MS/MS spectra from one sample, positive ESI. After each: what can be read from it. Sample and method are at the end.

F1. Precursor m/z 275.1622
81.0700 : 7 (C6H9+ loss of C9H15NaO3) | 93.0701 : 6 (C7H9+ loss of C8H15NaO3) | 105.0338 : 6 (C7H5O+ loss of C8H19NaO2) | 105.0700 : 10 (C8H9+ loss of C7H15NaO3) | 107.0856 : 7 (C8H11+ loss of C7H13NaO3) | 109.1013 : 6 (C8H13+ loss of C7H11NaO3) | 119.0859 : 11 (C9H11+ loss of C6H13NaO3) | 131.0857 : 6 (C10H11+ loss of C5H13NaO3) | 133.1015 : 9 (C10H13+ loss of C5H11NaO3) | 147.1170 : 11 (C11H15+ loss of C4H9NaO3) | 163.0755 : 6 (C10H11O2+ loss of C5H13NaO) | 171.1167 : 7 (C13H15+ loss of C2H9NaO3) | 189.1279 : 14 (C13H17O+ loss of C2H7NaO2) | 275.1622 : 100 (C15H24NaO3+ (precursor))
Assignment: Tentative composition C15H24NaO3+. A better scan would help confirm this. Retention time: 249 s.

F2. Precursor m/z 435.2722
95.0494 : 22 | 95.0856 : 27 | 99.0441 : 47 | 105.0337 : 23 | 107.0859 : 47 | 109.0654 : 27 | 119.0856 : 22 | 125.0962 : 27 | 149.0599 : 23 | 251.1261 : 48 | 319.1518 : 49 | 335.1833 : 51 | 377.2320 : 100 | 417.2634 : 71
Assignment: Mass differences fit H2O to 417.2634. Tentative formulas, best first: C23H40NaO6+, score 0.57. The first would be C23H40O6 as [M+Na]+. Under C23H40NaO6+: assigned ions: 417.2634 C23H38NaO5+, 335.1833 C17H28NaO5+, 319.1518 C16H24NaO5+, 251.1261 C12H20NaO4+, 149.0599 C9H9O2+, 125.0962 C8H13O+, 119.0856 C9H11+, 109.0654 C7H9O+, 107.0859 C8H11+, 105.0337 C7H5O+, 99.0441 C5H7O2+, 95.0856 C7H11+, 95.0494 C6H7O+. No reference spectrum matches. Retention time: 251 s.

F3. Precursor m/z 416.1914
89.0599 : 37 (C4H9O2+) | 95.0857 : 5 (C7H11+) | 99.0441 : 11 (C5H7O2+) | 105.0338 : 17 (C7H5O+) | 125.0962 : 8 (C8H13O+) | 130.9794 : 9 | 133.0862 : 8 (C6H13O3+) | 149.0600 : 100 (C9H9O2+) | 167.0703 : 21 (C9H11O3+) | 181.0505 : 13 (C9H9O4+) | 189.0761 : 7 (C8H13O5+) | 191.0711 : 4 (C11H11O3+) | 193.0864 : 5 (C11H13O3+) | 311.0559 : 14
Assignment: Likely formula C19H26O9 ([M+NH4]+, ion C19H30NO9+). Likely class: Benzene and substituted derivatives. A better scan would help confirm this. Retention time: 253 s.

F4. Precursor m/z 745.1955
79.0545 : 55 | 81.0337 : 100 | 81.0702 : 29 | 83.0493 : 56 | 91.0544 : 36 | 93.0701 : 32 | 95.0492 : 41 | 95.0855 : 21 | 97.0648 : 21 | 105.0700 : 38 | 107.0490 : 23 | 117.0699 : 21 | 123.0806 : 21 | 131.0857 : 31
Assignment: Tentative formulas, best first: C35H37O18+, score 0.79. The first would be C35H36O18 as [M+H]+. Under C35H37O18+: main product ions: 131.0857 C10H11+, 123.0806 C8H11O+, 117.0699 C9H9+, 107.0490 C7H7O+, 105.0700 C8H9+, 97.0648 C6H9O+, 95.0855 C7H11+, 95.0492 C6H7O+, 93.0701 C7H9+, 91.0544 C7H7+, 83.0493 C5H7O+, 81.0702 C6H9+, 81.0337 C5H5O+, 79.0545 C6H7+. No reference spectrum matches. Retention time: 252 s.

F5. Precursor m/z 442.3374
57.0340 : 6 (C3H5O+) | 59.0497 : 100 (C3H7O+) | 60.0530 : 2 | 117.0911 : 38 (C6H13O2+) | 149.0598 : 4 (C9H9O2+) | 175.1331 : 14 (C9H19O3+) | 233.1751 : 4
Assignment: Likely PPG (7), CC(O)COC(C)COC(C)COC(C)COC(C)COC(C)COC(C)CO (C21H44O8, [M+NH4]+). Likely class: Organooxygen compounds. Retention time: 252 s.
Possible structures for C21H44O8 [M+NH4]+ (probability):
PPG (7), CC(O)COC(C)COC(C)COC(C)COC(C)COC(C)COC(C)CO: 0.86
CC(O)COCC(C)OCC(C)OCC(C)OCC(C)OCC(C)OCC(C)O: 0.03
none of these: 0.11

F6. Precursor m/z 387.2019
69.0703 : 52 (C5H9+) | 79.0546 : 23 (C6H7+) | 81.0703 : 26 (C6H9+) | 83.0857 : 24 (C6H11+) | 95.0857 : 15 (C7H11+) | 97.0650 : 33 (C6H9O+) | 97.1012 : 75 (C7H13+) | 105.0336 : 28 (C7H5O+) | 107.0857 : 26 (C8H11+) | 123.0807 : 13 (C8H11O+) | 125.0963 : 83 (C8H13O+) | 143.0704 : 100 (C7H11O3+) | 189.1123 : 46 (C9H17O4+ loss of C10H14O4) | 227.1280 : 28 (C12H19O4+ loss of C7H12O4)
Assignment: Tentative composition C19H31O8+. A better scan would help confirm this. Retention time: 248 s.

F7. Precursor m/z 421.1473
95.0857 : 1 (C7H11+) | 157.0832 : 1 (C6H14NaO3+) | 229.0689 : 1 (C8H14NaO6+ loss of C11H12O3) | 305.0992 : 1 (C14H18NaO6+ loss of C5H8O3) | 421.1470 : 100 (C19H26NaO9+ (precursor))
Assignment: Tentative composition C19H26NaO9+. Retention time: 253 s.

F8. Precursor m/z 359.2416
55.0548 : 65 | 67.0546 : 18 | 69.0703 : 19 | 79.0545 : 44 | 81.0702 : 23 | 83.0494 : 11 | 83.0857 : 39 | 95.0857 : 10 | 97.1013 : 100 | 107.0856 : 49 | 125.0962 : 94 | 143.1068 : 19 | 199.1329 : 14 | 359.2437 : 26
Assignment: Tentative formulas, best first: C19H35O6+, score 0.64. The first would be C19H34O6 as [M+H]+. Under C19H35O6+: main product ions: 199.1329 C11H19O3+, 143.1068 C8H15O2+, 125.0962 C8H13O+, 107.0856 C8H11+, 97.1013 C7H13+, 95.0857 C7H11+, 83.0857 C6H11+, 83.0494 C5H7O+, 81.0702 C6H9+, 79.0545 C6H7+, 69.0703 C5H9+, 67.0546 C5H7+, 55.0548 C4H7+. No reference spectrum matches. Retention time: 251 s.

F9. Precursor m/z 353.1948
93.0700 : 10 (C7H9+) | 95.0491 : 5 (C6H7O+) | 95.0859 : 9 (C7H11+) | 99.0443 : 9 (C5H7O2+) | 107.0856 : 10 (C8H11+) | 109.0649 : 9 (C7H9O+) | 123.0806 : 11 (C8H11O+) | 125.0963 : 10 (C8H13O+) | 149.0967 : 9 (C10H13O+) | 165.0897 : 9 | 289.0739 : 17 | 316.1918 : 12 | 334.2035 : 15 | 353.1942 : 100 (C19H29O6+ (precursor))
Assignment: The ion is C19H29O6+. A better scan would help confirm this. Retention time: 247 s.

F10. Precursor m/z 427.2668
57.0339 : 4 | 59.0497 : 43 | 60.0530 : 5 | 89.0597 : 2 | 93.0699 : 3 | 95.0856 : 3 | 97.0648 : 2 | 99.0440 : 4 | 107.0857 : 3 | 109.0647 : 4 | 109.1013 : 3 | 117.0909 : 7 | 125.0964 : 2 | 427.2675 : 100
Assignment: Small ions: 109.1013 C8H13+, 107.0857 C8H11+, 95.0856 C7H11+, 93.0699 C7H9+, 59.0497 C3H7O+, 57.0339 C3H5O+. Tentative formulas, best first: C23H39O7+, score 0.18. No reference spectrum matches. Retention time: 251 s.

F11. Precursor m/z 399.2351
81.0700 : 4 (C6H9+) | 89.0598 : 17 (C4H9O2+) | 97.0647 : 2 | 99.0443 : 10 (C5H7O2+) | 105.0337 : 15 (C7H5O+) | 109.0647 : 2 | 145.0494 : 5 (C6H9O4+) | 149.0599 : 100 (C9H9O2+) | 150.0630 : 4 | 193.0862 : 5 (C11H13O3+) | 233.1023 : 2 | 399.2357 : 68 (C19H36NaO7+ (precursor))
Assignment: Likely formula C19H36O7 ([M+Na]+, ion C19H36NaO7+). A better scan would help confirm this. Retention time: 251 s.

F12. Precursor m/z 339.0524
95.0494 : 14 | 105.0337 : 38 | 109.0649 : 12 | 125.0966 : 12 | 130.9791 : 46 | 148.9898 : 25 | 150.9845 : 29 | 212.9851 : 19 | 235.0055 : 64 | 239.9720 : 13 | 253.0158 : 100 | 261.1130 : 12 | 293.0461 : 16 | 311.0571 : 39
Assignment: Likely iron adduct ion: FeC14H19O6+. Retention time: 250 s.

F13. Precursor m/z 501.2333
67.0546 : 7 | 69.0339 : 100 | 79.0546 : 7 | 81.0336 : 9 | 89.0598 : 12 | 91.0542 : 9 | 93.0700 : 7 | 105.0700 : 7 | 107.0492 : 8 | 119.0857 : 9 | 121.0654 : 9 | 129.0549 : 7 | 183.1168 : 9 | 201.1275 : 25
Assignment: Tentative formulas, best first: C24H37O11+, score 0.88. Under C24H37O11+: peaks explained: 201.1275 C14H17O+, 183.1168 C14H15+, 129.0549 C6H9O3+, 121.0654 C8H9O+, 119.0857 C9H11+, 107.0492 C7H7O+, 105.0700 C8H9+, 93.0700 C7H9+, 91.0542 C7H7+, 89.0598 C4H9O2+, 81.0336 C5H5O+, 79.0546 C6H7+, 69.0339 C4H5O+, 67.0546 C5H7+. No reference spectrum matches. Retention time: 248 s.

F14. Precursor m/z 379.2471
71.0494 : 26 (C4H7O+) | 95.0855 : 24 (C7H11+) | 99.0442 : 42 (C5H7O2+) | 107.0858 : 27 (C8H11+) | 109.0649 : 29 (C7H9O+) | 121.1014 : 27 (C9H13+) | 123.0806 : 25 (C8H11O+) | 125.0962 : 100 (C8H13O+) | 127.1118 : 44 (C8H15O+) | 133.1017 : 26 (C10H13+) | 147.1169 : 28 (C11H15+) | 155.1066 : 25 (C9H15O2+) | 173.1320 : 29 (C13H17+) | 379.2487 : 59 (C22H35O5+ (precursor))
Assignment: Likely formula C22H34O5 ([M+H]+, ion C22H35O5+). Retention time: 249 s.

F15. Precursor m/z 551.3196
79.0545 : 9 (C6H7+) | 81.0337 : 8 (C5H5O+) | 83.0493 : 11 (C5H7O+) | 87.0442 : 9 (C4H7O2+) | 89.0599 : 19 (C4H9O2+) | 93.0701 : 10 (C7H9+) | 95.0494 : 10 (C6H7O+) | 107.0859 : 10 (C8H11+) | 197.0123 : 40 | 295.0863 : 9 | 323.0818 : 25 | 335.1816 : 17 | 435.2372 : 8 (C24H35O7+ loss of C6H12O2) | 551.3199 : 100 (C30H47O9+ (precursor))
Assignment: Tentative composition C30H47O9+. A better scan would help confirm this. Retention time: 248 s.

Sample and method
Instrument: Q Exactive
Study design: Study assesses how swabs used for collecting fecal samples affect LC-MS metabolomics. Swab types S1, S2 and S3 were extracted with water, ethanol or methanol at different concentrations, alongside swab-free blanks and fecal dilution series.
Sample metadata: run type: blank; method: C18 RP-UHPLC Q Exactive positive
Title: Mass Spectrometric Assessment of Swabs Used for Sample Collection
Keywords: Swab, metabolomics, GNPS, feces
